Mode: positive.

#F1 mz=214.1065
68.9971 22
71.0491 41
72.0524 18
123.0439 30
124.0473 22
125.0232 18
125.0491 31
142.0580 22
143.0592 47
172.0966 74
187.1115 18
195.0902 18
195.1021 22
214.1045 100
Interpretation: Ion formula C10H16NO4+; adduct and structure open. This scan alone may not settle the call. tR 3.2 min.

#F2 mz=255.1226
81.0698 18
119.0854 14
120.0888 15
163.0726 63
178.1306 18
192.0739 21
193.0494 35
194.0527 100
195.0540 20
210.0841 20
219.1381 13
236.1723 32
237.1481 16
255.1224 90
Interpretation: Tentative composition C13H19O5+. This scan alone may not settle the call. Much of the strong signal is not assigned to this ion. tR 3.4 min.

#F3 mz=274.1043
233.0782 100 C11H14NaO4+ (C2H3N lost)
234.0816 6
Interpretation: C13H17NNaO4+; most likely C13H17NO4 as [M+Na]+. No structure assigned. This scan alone may not settle the call. Confidence 0.82. tR 3.2 min.

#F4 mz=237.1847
81.0698 33 C6H9+ (C9H16O2 lost)
95.0854 42 C7H11+ (C8H14O2 lost)
105.0698 24 C8H9+ (C7H16O2 lost)
119.0854 26 C9H11+ (C6H14O2 lost)
145.1010 23
159.1166 35 C12H15+ (C3H10O2 lost)
161.1323 100 C12H17+ (C3H8O2 lost)
191.0700 21
192.1015 40
201.1636 41 C15H21+ (2 H2O lost)
219.0649 53
219.1387 27
219.1739 80 C15H23O+ (H2O lost)
237.1847 37 C15H25O2+ (precursor)
Interpretation: C15H25O2+; most likely C15H24O2 as [M+H]+. No structure assigned. Confidence 0.84. tR 3.5 min.

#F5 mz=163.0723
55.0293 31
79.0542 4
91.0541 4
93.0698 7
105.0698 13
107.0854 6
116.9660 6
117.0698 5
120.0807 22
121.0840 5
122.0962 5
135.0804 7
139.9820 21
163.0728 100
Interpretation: Small ions: 107.0854 C8H11+, 93.0698 C7H9+, 91.0541 C7H7+, 79.0542 C6H7+, 55.0293 C2H3N2+. tR 2.9 min.

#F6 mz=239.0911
111.0440 21 C6H7O2+ (C6H8O3 lost)
127.0389 8 C6H7O3+ (C6H8O2 lost)
151.0753 7 C9H11O2+ (C3H4O3 lost)
153.0909 12 C9H13O2+ (C3H2O3 lost)
163.0730 12
177.0895 13
179.0698 7 C10H11O3+ (C2H4O2 lost)
181.0858 7 C10H13O3+ (C2H2O2 lost)
193.0860 27 C11H13O3+ (CH2O2 lost)
195.1014 9 C11H15O3+ (CO2 lost)
197.0807 51 C10H13O4+ (C2H2O lost)
198.1123 100
221.0807 100 C12H13O4+ (H2O lost)
239.0882 13
Interpretation: C12H15O5+; most likely C12H14O5 as [M+H]+. No structure assigned. Confidence 0.95. tR 3.1 min.
Chance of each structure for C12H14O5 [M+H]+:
0.20 Radicinol, CC=Cc1cc2c(c(=O)o1)C(O)C(O)C(C)O2
0.13 CC=Cc1cc2c(c(=O)o1)C(O)C(C(C)O)O2
0.67 other

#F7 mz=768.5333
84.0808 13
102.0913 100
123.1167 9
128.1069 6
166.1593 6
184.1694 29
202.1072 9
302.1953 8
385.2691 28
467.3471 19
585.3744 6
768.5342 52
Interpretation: Small ions: 166.1593 C11H20N+, 128.1069 C7H14NO+, 123.1167 C9H15+, 102.0913 C5H12NO+, 84.0808 C5H10N+. tR 2.8 min.

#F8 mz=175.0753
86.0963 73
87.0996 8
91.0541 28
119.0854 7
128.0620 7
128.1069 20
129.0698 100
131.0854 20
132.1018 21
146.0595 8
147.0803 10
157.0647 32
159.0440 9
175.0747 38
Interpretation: Neutral losses: H2O to 157.0647, CO to 147.0803, CO2 to 131.0854, CH2O2 to 129.0698. Small ions: 146.0595 C9H8NO+, 131.0854 C10H11+, 129.0698 C10H9+, 128.1069 C7H14NO+, 119.0854 C9H11+, 91.0541 C7H7+, 86.0963 C5H12N+. Commonly read as 91.0541 (benzyl or tropylium), 86.0963 (leucine or isoleucine immonium), though other structures fit. tR 2.6 min.

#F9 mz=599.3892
84.0807 43 C5H10N+
102.0912 31 C5H12NO+
123.1167 30 C9H15+
159.0649 12 C7H11O4+
166.1588 14 C11H20N+
184.1694 76 C11H22NO+
202.1071 13 C9H16NO4+
216.1228 91 C10H18NO4+
285.1803 12 C14H25N2O4+
298.2007 51 C16H28NO4+
302.1958 9 C15H28NO5+
385.2692 12 C20H37N2O5+
499.3003 14 C25H43N2O8+ (C6H12O lost)
599.3888 100 C31H55N2O9+ (precursor)
Interpretation: Tentative composition C31H55N2O9+. Confidence 0.67. tR 2.7 min.

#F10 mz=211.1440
57.0701 14 C4H9+ (C7H10N2O2 lost)
70.0651 20 C4H8N+ (C7H11NO2 lost)
84.0807 10 C5H10N+ (C6H9NO2 lost)
86.0963 6 C5H12N+ (C6H7NO2 lost)
112.0756 5 C6H10NO+ (C5H9NO lost)
137.0596 5 C8H9O2+ (C3H10N2 lost)
151.0867 5 C8H11N2O+ (C3H8O lost)
163.0725 28
165.0184 18
165.0908 13 C10H13O2+ (CH6N2 lost)
170.0810 8
183.1490 13 C10H19N2O+ (CO lost)
193.0494 17
211.1440 100 C11H19N2O2+ (precursor)
Interpretation: Tentative composition C11H19N2O2+. Confidence 0.86. tR 2.5 min.
Chance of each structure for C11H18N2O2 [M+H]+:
0.08 Cyclo(proline-leucine), CC(C)CC1NC(=O)C2CCCN2C1=O
0.05 CC(C)C1N=C(O)C2(C)CCCN2C1=O
0.87 other

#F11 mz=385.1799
261.1068 45 C8H15N5O5+•
323.1433 11 C11H20N6NaO4+ (C2H6O2 lost)
337.1589 100 C12H22N6NaO4+ (CH4O2 lost)
338.1617 9
Interpretation: Tentative composition C13H26N6NaO6+. Confidence 0.67. tR 3.4 min.
Chance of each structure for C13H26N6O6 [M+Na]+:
0.32 COCN(COC)c1nc(N(CO)CO)nc(N(COC)COC)n1
0.12 COCN(CO)c1nc(N(CO)COC)nc(N(COC)COC)n1
0.56 other

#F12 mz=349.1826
81.0698 4 C6H9+
96.0443 9 C5H6NO+
163.0725 100 C6H7N6+ (C6H18O6 lost)
177.0881 19 C7H9N6+ (C5H16O6 lost)
193.0837 4
195.0989 5
207.0987 29
211.0944 10 C9H13N3O3+•
225.1092 25
239.1245 8 C9H15N6O2+ (C3H10O4 lost)
255.1198 16 C9H15N6O3+ (C3H10O3 lost)
269.1353 7 C10H17N6O3+ (C2H8O3 lost)
287.0391 4
307.1154 5
Interpretation: [M+H]+ of C12H24N6O6; a weak lead is COCN(CO)c1nc(N(CO)CO)nc(N(COC)COC)n1 or something close to it. Likely class: Organonitrogen compounds. Confidence 0.52. tR 3.1 min.
Chance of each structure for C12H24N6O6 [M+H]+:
0.30 COCN(CO)c1nc(N(CO)COC)nc(N(CO)COC)n1
0.26 COCN(CO)c1nc(N(CO)CO)nc(N(COC)COC)n1
0.44 other

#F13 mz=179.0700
68.9971 15 C3HO2+ (C7H10O lost)
91.0541 6 C7H7+ (C3H4O3 lost)
93.0698 5 C7H9+ (C3H2O3 lost)
95.0491 6 C6H7O+ (C4H4O2 lost)
105.0698 6 C8H9+ (C2H2O3 lost)
119.0491 9 C8H7O+ (C2H4O2 lost)
120.0444 9
133.0644 7 C9H9O+ (CH2O2 lost)
133.1011 4
137.0597 11 C8H9O2+ (C2H2O lost)
151.0751 5 C9H11O2+ (CO lost)
161.0589 14 C10H9O2+ (H2O lost)
161.0706 10
179.0694 100 C10H11O3+ (precursor)
Interpretation: C10H11O3+; most likely C10H10O3 as [M+H]+. No structure assigned. Confidence 0.87. tR 2.9 min.

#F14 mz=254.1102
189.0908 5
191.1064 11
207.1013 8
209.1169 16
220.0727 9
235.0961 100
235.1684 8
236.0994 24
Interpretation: C13H17O5+; most likely C13H16O5 as [M+H]+. No structure assigned. What was isolated is the M+1 isotope of that ion. Confidence 0.79. tR 3.7 min.

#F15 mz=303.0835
81.0699 9 C6H9+
99.0804 9 C6H11O+
102.0913 14
107.0491 6 C7H7O+ (C7H9NaO5 lost)
113.0596 45 C6H9O2+ (C8H7NaO4 lost)
159.0916 17
163.0725 34 C8H12NaO2+ (C6H4O4 lost)
197.0810 5 C10H13O4+ (C4H3NaO2 lost)
206.0548 50 C9H11NaO4+•
211.0937 9
261.0763 6 C14H13O5+ (H3NaO lost)
284.1100 7
285.1216 10
303.0835 100 C14H16NaO6+ (precursor)
Interpretation: Tentative composition C14H16NaO6+. Confidence 0.59. tR 2.7 min.

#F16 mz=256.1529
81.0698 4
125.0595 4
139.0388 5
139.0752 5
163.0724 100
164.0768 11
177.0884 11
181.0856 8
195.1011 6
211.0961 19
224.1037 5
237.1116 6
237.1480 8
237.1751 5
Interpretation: Tentative composition C13H22NO4+. This scan alone may not settle the call. Much of the strong signal is not assigned to this ion. tR 3.4 min.

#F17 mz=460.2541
81.0698 15 C6H9+
84.0807 12 C5H10N+
89.0595 12 C4H9O2+
99.0440 9 C5H7O2+
102.0913 20 C5H12NO+
115.0388 9 C5H7O3+
123.1167 44 C9H15+
133.0858 9 C6H13O3+
145.0494 9 C6H9O4+
159.0650 35 C7H11O4+
189.0756 12 C8H13O5+
216.1228 100 C10H18NO4+
246.1333 70 C11H20NO5+
460.2535 56 C22H38NO9+ (precursor)
Interpretation: C22H38NO9+; most likely C22H37NO9 as [M+H]+. No structure assigned. Confidence 0.84. tR 2.8 min.
Chance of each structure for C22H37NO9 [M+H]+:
0.20 COC(=O)CCC(=O)OC1CC(C)(C)N(CCOC(=O)CCC(=O)OCCO)C(C)(C)C1 (in silico)
0.80 other

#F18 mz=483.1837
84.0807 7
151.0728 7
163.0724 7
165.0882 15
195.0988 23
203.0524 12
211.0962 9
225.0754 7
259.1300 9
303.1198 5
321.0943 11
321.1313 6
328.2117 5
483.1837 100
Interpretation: Neutral losses: C6H10O5 to 321.1313, C6H12O6 to 303.1198. Small ions: 84.0807 C5H10N+. Commonly read as 84.0807 (lysine or pipecolate immonium), though other structures fit. tR 2.9 min.

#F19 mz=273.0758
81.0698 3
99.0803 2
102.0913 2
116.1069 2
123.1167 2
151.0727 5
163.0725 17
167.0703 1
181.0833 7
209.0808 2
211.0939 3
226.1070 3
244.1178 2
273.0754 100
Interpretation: Tentative composition C15H13O5+. This scan alone may not settle the call. tR 2.8 min.

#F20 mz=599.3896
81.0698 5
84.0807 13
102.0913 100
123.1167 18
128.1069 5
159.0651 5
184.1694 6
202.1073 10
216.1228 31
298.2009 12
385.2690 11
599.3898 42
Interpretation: Candidate ion formulas, none certain: C31H55N2O9+ (95% of fragment height). If C31H55N2O9+: fragments: 385.2690 C20H37N2O5+, 298.2009 C16H28NO4+, 216.1228 C10H18NO4+, 202.1073 C9H16NO4+, 184.1694 C11H22NO+, 159.0651 C7H11O4+, 128.1069 C7H14NO+, 123.1167 C9H15+, 102.0913 C5H12NO+, 84.0807 C5H10N+, 81.0698 C6H9+. tR 3.0 min.

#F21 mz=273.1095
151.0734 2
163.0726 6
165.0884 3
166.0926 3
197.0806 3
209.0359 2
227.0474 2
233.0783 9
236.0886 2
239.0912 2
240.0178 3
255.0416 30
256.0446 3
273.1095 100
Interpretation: Ion formula C14H18NaO4+; adduct and structure open. This ion alone may not settle the call. tR 3.1 min.

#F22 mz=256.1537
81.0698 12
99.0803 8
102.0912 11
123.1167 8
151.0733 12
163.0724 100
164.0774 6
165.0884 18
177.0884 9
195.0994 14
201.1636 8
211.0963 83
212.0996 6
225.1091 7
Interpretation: C13H22NO4+; most likely C13H18O4 as [M+NH4]+. No structure assigned. Much of the strong signal is not assigned to this ion. tR 2.9 min.

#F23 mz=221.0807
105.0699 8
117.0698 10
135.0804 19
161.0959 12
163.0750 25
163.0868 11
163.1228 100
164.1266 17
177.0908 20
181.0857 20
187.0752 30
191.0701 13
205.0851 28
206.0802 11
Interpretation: Tentative composition C12H13O4+. tR 2.7 min.

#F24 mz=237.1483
81.0698 39 C6H9+ (C8H12O3 lost)
95.0854 35 C7H11+ (C7H10O3 lost)
113.0596 24 C6H9O2+ (C8H12O lost)
131.0854 24 C10H11+ (C4H10O3 lost)
133.1010 39 C10H13+ (C4H8O3 lost)
159.1166 48 C12H15+ (C2H6O3 lost)
173.1323 28 C13H17+ (CH2O2 + H2O lost)
191.0701 75
191.1428 23 C13H19O+ (CH2O2 lost)
195.1013 58 C11H15O3+ (C3H6 lost)
207.0649 24
219.0649 100
219.1376 53 C14H19O2+ (H2O lost)
237.1482 46 C14H21O3+ (precursor)
Interpretation: Ion formula C14H21O3+; adduct and structure open. Confidence 1.00. tR 3.1 min.

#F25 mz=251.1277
135.0803 14 C9H11O+ (C5H8O3 lost)
145.1010 30 C11H13+ (C3H6O4 lost)
163.0752 9 C10H11O2+ (C4H8O2 lost)
173.0960 11 C12H13O+ (C2H6O3 lost)
177.0909 19 C11H13O2+ (C3H6O2 lost)
187.1116 43 C13H15O+ (CH2O2 + H2O lost)
191.0701 20 C11H11O3+ (C3H8O lost)
205.0857 35 C12H13O3+ (C2H6O lost)
207.1013 18 C12H15O3+ (C2H4O lost)
215.1065 23 C14H15O2+ (2 H2O lost)
221.0806 37 C12H13O4+ (C2H6 lost)
233.0806 100
233.1152 14
234.0840 9
Interpretation: C14H19O4+; most likely C14H18O4 as [M+H]+. No structure assigned. Confidence 0.93. tR 3.1 min.

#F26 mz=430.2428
81.0698 8 C6H9+
84.0807 6 C5H10N+ tetrahydropyridinium (piperidine type)
102.0912 7 C5H12NO+
115.0388 11 C5H7O3+
123.1166 26 C9H15+
159.0649 23 C7H11O4+
176.0915 4 C7H14NO4+
216.1227 100 C10H18NO4+
217.1261 6
242.1384 4 C12H20NO4+ (C9H16O4 lost)
430.2427 41 C21H36NO8+ (precursor)
Interpretation: Likely COC(=O)CCC(=O)OCCN1C(C)(C)CC(OC(=O)CCC(=O)OC)CC1(C)C (C21H35NO8, [M+H]+). Likely class: Carboxylic acids and derivatives. Confidence 0.78. tR 3.3 min.
Chance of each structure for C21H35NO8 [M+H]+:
0.78 COC(=O)CCC(=O)OCCN1C(C)(C)CC(OC(=O)CCC(=O)OC)CC1(C)C
0.22 other

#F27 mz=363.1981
163.0724 100 C6H7N6+
164.0928 16 C7H10N5+ (C6H17NO6 lost)
165.0877 14
177.0882 37 C7H9N6+ (C6H18O6 lost)
195.0987 18 C7H11N6O+ (C6H16O5 lost)
202.1070 5 C9H16NO4+ (C4H11N5O2 lost)
207.0987 42
225.1092 37
239.1249 19
255.1199 7
256.1063 12
269.1356 9 C10H17N6O3+ (C3H10O3 lost)
271.1509 5 C10H19N6O3+ (C3H8O3 lost)
301.1617 6 C11H21N6O4+ (C2H6O2 lost)
Interpretation: C13H27N6O6+; most likely C13H26N6O6 as [M+H]+. No structure assigned. Likely class: Organonitrogen compounds. Confidence 0.90. tR 3.5 min.
Chance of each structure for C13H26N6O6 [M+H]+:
0.46 COCN(CO)c1nc(N(CO)COC)nc(N(COC)COC)n1
0.23 COCN(COC)c1nc(N(CO)CO)nc(N(COC)COC)n1
0.31 other

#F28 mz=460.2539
62.0602 6 C2H8NO+
81.0698 5 C6H9+
84.0807 4 C5H10N+
102.0913 100 C5H12NO+
123.1167 17 C9H15+
128.1069 5 C7H14NO+
136.0617 14
159.0650 4 C7H11O4+
193.0858 10 C11H13O3+
211.0962 6 C11H15O4+
268.1037 4
460.2531 30 C22H38NO9+ (precursor)
Interpretation: C22H38NO9+; most likely C22H37NO9 as [M+H]+. No structure assigned. This scan alone may not settle the call. Confidence 0.71. tR 3.3 min.
Chance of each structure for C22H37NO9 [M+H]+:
0.11 COC(=O)CCC(=O)OCCOC(=O)CCC(=O)OCCN1C(C)(C)CC(O)CC1(C)C (in silico)
0.89 other

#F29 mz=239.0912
81.0698 67 C6H9+ (C6H6O5 lost)
93.0698 31 C7H9+ (C5H6O5 lost)
119.0854 31 C9H11+ (C3H4O5 lost)
121.1010 32
125.0596 33 C7H9O2+ (C5H6O3 lost)
145.1010 42
161.1323 82
163.0725 62
185.1323 77
198.1123 100
203.1428 61
221.0806 90 C12H13O4+ (H2O lost)
221.1533 70
239.0914 42 C12H15O5+ (precursor)
Interpretation: Tentative composition C12H15O5+. Confidence 0.83. tR 3.7 min.

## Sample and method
Sample origin: Alternaria
Instrument: Q Exactive
Study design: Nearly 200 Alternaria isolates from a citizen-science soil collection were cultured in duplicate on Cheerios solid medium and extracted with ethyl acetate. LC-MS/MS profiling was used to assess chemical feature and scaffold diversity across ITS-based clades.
Time: 3 weeks
Material: fungal culture extract
Method: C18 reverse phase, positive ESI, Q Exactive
Extract: ethyl acetate
Data set: Chemical and Genetic Fungal Diversity
Tags: LCMS, ALTERNARIA
